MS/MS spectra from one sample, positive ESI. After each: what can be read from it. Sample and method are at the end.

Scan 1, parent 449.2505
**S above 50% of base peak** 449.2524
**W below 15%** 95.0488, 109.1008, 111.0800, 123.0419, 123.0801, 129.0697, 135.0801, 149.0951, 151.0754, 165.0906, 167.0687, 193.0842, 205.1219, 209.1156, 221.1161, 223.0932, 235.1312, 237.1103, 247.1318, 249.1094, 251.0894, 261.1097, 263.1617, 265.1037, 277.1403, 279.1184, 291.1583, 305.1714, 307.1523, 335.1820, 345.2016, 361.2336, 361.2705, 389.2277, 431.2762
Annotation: Tentative composition C23H38NaO7+. This scan alone may not settle the call. Elutes at 521 s.
Fragment ions: 95.0488 C6H7O+; 109.1008 C8H13+; 111.0800 C7H11O+; 123.0419 C5H8NaO2+; 123.0801 C8H11O+; 129.0697 C10H9+; 135.0801 C9H11O+; 149.0951 C10H13O+; 151.0754 C9H11O2+; 165.0906 C10H13O2+; 205.1219 C13H17O2+; 221.1161 C13H17O3+; 223.0932 C10H16NaO4+; 247.1318 C15H19O3+; 249.1094 C12H18NaO4+; 261.1097 C13H18NaO4+ (C10H20O3 lost); 263.1617 C14H24NaO3+ (C9H14O4 lost); 265.1037 C12H18NaO5+ (C11H20O2 lost); 277.1403 C14H22NaO4+ (C9H16O3 lost); 291.1583 C17H23O4+ (C6H15NaO3 lost); 305.1714 C16H26NaO4+ (C7H12O3 lost); 307.1523 C17H23O5+ (C6H15NaO2 lost); 335.1820 C17H28NaO5+ (C6H10O2 lost); 361.2336 C20H34NaO4+ (C3H4O3 lost); 361.2705 C21H38NaO3+ (C2O4 lost); 389.2277 C21H34NaO5+ (C2H4O2 lost); 449.2524 C23H38NaO7+ precursor

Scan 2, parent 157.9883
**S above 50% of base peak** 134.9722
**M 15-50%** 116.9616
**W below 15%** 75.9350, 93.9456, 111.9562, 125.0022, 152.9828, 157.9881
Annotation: Reads as inorganic or metal-containing ion. Elutes at 522 s.

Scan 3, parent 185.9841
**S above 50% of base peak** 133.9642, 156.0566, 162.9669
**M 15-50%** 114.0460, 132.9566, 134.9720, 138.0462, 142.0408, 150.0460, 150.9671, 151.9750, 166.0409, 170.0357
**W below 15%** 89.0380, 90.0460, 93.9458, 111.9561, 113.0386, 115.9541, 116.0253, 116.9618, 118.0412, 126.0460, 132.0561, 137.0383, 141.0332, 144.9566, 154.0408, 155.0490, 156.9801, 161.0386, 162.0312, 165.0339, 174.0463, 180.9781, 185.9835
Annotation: Reads as inorganic or metal-containing ion. Elutes at 524 s.

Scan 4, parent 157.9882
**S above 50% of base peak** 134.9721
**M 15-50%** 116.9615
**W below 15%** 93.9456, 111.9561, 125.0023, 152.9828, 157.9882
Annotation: Reads as inorganic or metal-containing ion. Elutes at 535 s.

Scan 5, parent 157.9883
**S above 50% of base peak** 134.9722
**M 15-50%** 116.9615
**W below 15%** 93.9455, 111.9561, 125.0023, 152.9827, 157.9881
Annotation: Reads as inorganic or metal-containing ion. Elutes at 537 s.

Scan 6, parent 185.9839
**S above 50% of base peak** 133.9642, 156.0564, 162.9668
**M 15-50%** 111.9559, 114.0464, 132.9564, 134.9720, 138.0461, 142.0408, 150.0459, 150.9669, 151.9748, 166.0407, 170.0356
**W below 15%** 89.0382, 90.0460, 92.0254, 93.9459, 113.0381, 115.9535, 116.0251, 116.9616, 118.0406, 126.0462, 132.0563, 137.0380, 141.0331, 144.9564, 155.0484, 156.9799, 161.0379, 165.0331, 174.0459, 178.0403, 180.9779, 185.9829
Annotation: Reads as inorganic or metal-containing ion. Elutes at 541 s.

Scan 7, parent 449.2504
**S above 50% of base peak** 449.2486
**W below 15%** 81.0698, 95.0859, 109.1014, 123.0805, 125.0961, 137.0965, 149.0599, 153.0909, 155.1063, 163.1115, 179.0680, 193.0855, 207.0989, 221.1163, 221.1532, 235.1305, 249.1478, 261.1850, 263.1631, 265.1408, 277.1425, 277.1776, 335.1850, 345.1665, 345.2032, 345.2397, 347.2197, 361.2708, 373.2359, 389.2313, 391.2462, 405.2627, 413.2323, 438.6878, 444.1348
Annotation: Tentative composition C23H38NaO7+. This scan alone may not settle the call. Elutes at 541 s.
Fragment ions: 81.0698 C6H9+; 95.0859 C7H11+; 109.1014 C8H13+; 123.0805 C8H11O+; 125.0961 C8H13O+; 137.0965 C9H13O+; 149.0599 C9H9O2+; 153.0909 C9H13O2+; 155.1063 C9H15O2+; 163.1115 C11H15O+; 179.0680 C8H12NaO3+; 193.0855 C11H13O3+; 207.0989 C10H16NaO3+; 221.1163 C13H17O3+; 221.1532 C14H21O2+; 235.1305 C12H20NaO3+; 249.1478 C15H21O3+; 261.1850 C17H25O2+ (C6H13NaO5 lost); 263.1631 C16H23O3+ (C7H15NaO4 lost); 265.1408 C13H22NaO4+ (C10H16O3 lost); 277.1425 C16H21O4+ (C7H17NaO3 lost); 277.1776 C15H26NaO3+ (C8H12O4 lost); 335.1850 C19H27O5+ (C4H11NaO2 lost); 345.1665 C18H26NaO5+ (C5H12O2 lost); 345.2032 C19H30NaO4+ (C4H8O3 lost); 345.2397 C20H34NaO3+ (C3H4O4 lost); 361.2708 C21H38NaO3+ (C2O4 lost); 373.2359 C23H33O4+ (H5NaO3 lost); 389.2313 C23H33O5+ (H5NaO2 lost); 391.2462 C23H35O5+ (H3NaO2 lost); 449.2486 C23H38NaO7+ precursor

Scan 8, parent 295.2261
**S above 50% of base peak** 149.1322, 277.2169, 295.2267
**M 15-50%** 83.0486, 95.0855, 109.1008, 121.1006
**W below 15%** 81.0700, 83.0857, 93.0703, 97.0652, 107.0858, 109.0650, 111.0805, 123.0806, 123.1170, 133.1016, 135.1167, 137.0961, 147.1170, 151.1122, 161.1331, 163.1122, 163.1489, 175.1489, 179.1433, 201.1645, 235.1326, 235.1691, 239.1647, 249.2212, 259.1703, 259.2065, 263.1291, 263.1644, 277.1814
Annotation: Composition C18H31O3+; not identified further. Elutes at 548 s.
Fragment ions: 81.0700 C6H9+; 83.0486 C5H7O+; 83.0857 C6H11+; 93.0703 C7H9+; 95.0855 C7H11+; 97.0652 C6H9O+ (C12H22O2 lost); 107.0858 C8H11+ (C10H20O3 lost); 109.0650 C7H9O+ (C11H22O2 lost); 109.1008 C8H13+ (C10H18O3 lost); 111.0805 C7H11O+ (C11H20O2 lost); 121.1006 C9H13+ (C9H18O3 lost); 123.0806 C8H11O+ (C10H20O2 lost); 123.1170 C9H15+ (C9H16O3 lost); 133.1016 C10H13+ (C8H18O3 lost); 135.1167 C10H15+ (C8H16O3 lost); 137.0961 C9H13O+ (C9H18O2 lost); 147.1170 C11H15+ (C7H16O3 lost); 149.1322 C11H17+ (C7H14O3 lost); 151.1122 C10H15O+ (C8H16O2 lost); 163.1122 C11H15O+ (C7H16O2 lost); 179.1433 C12H19O+ (C6H12O2 lost); 235.1691 C15H23O2+ (C3H8O lost); 249.2212 C17H29O+ (CH2O2 lost); 295.2267 C18H31O3+ precursor

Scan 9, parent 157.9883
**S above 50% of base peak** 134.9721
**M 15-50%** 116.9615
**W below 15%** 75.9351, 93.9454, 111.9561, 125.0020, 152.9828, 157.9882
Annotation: Reads as inorganic or metal-containing ion. Elutes at 549 s.

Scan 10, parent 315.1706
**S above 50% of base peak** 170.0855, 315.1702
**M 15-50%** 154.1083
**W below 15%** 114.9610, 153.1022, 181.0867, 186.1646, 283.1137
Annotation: Small ions: 154.1083 C6H12N5+, 153.1022 C8H13N2O+. Elutes at 561 s.

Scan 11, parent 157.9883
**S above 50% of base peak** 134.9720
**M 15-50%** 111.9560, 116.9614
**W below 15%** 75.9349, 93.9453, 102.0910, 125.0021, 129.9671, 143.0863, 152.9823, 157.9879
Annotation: Reads as inorganic or metal-containing ion. Elutes at 562 s.

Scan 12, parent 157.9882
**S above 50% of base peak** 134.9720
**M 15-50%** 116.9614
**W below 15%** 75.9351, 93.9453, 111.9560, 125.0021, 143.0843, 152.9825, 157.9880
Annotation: Reads as inorganic or metal-containing ion. Elutes at 563 s.

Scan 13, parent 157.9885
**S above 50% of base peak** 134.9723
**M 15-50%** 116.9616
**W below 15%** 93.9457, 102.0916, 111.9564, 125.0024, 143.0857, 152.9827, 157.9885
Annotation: Reads as inorganic or metal-containing ion. Elutes at 579 s.

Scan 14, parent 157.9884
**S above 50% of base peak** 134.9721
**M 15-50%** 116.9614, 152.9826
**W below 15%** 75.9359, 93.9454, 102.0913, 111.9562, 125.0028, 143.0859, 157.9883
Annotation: Reads as inorganic or metal-containing ion. Elutes at 581 s.

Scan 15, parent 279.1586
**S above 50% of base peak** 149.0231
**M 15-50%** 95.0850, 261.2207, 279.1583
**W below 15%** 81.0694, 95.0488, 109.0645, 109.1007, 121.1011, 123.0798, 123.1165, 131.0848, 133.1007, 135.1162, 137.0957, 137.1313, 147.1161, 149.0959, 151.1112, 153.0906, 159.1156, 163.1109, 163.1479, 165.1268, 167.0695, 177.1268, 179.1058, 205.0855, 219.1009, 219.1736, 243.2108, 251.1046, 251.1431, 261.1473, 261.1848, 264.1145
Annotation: C16H23O4+; most likely C16H22O4 as [M+H]+. No structure assigned. Class: Benzene and substituted derivatives. Elutes at 584 s.
Structure candidates for C16H22O4 [M+H]+, most likely first: Dibutyl phthalate, CCCCOC(=O)c1ccccc1C(=O)OCCCC, p=30%; Diisobutyl phthalate, CC(C)COC(=O)c1ccccc1C(=O)OCC(C)C, p=8%; Octyl hydrogen phthalate, CCCCCCCCOC(=O)c1ccccc1C(=O)O, p=6%; MEHP, CCCCC(CC)COC(=O)c1ccccc1C(=O)O, p=4%; other, p=52%
Fragment ions: 81.0694 C6H9+ (C10H14O4 lost); 95.0488 C6H7O+ (C10H16O3 lost); 95.0850 C7H11+ (C9H12O4 lost); 109.0645 C7H9O+ (C9H14O3 lost); 109.1007 C8H13+ (C8H10O4 lost); 121.1011 C9H13+ (C7H10O4 lost); 123.0798 C8H11O+ (C8H12O3 lost); 123.1165 C9H15+ (C7H8O4 lost); 131.0848 C10H11+ (C6H12O4 lost); 133.1007 C10H13+ (C6H10O4 lost); 135.1162 C10H15+ (C6H8O4 lost); 137.0957 C9H13O+ (C7H10O3 lost); 137.1313 C10H17+ (C6H6O4 lost); 147.1161 C11H15+ (C5H8O4 lost); 149.0231 C8H5O3+ (C8H18O lost); 149.0959 C10H13O+ (C6H10O3 lost); 151.1112 C10H15O+ (C6H8O3 lost); 153.0906 C9H13O2+ (C7H10O2 lost); 159.1156 C12H15+ (C4H8O4 lost); 163.1109 C11H15O+ (C5H8O3 lost); 163.1479 C12H19+ (C4H4O4 lost); 165.1268 C11H17O+ (C5H6O3 lost); 167.0695 C9H11O3+ (C7H12O lost); 177.1268 C12H17O+ (C4H6O3 lost); 179.1058 C11H15O2+ (C5H8O2 lost); 205.0855 C12H13O3+ (C4H10O lost); 219.1009 C13H15O3+ (C3H8O lost); 261.1473 C16H21O3+ (H2O lost); 279.1583 C16H23O4+ precursor

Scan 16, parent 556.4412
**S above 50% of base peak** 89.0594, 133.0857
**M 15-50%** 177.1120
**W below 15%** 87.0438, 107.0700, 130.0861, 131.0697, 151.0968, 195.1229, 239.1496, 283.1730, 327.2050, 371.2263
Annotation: Likely Octaethylene glycol monododecyl ether, CCCCCCCCCCCCOCCOCCOCCOCCOCCOCCOCCOCCO or a close isomer (C28H58O9, [M+NH4]+). Class: Organooxygen compounds. Elutes at 602 s.
Structure candidates for C28H58O9 [M+NH4]+, most likely first: Octaethylene glycol monododecyl ether, CCCCCCCCCCCCOCCOCCOCCOCCOCCOCCOCCOCCO, p=70%; other, p=30%
Fragment ions: 87.0438 C4H7O2+; 89.0594 C4H9O2+; 107.0700 C4H11O3+; 133.0857 C6H13O3+; 177.1120 C8H17O4+; 371.2263 C16H35O9+ (C12H27N lost)

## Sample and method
Source given for the study: environmental samples
MS platform: LTQ Orbitrap Elite
Material: sea spray aerosol on filter
Project: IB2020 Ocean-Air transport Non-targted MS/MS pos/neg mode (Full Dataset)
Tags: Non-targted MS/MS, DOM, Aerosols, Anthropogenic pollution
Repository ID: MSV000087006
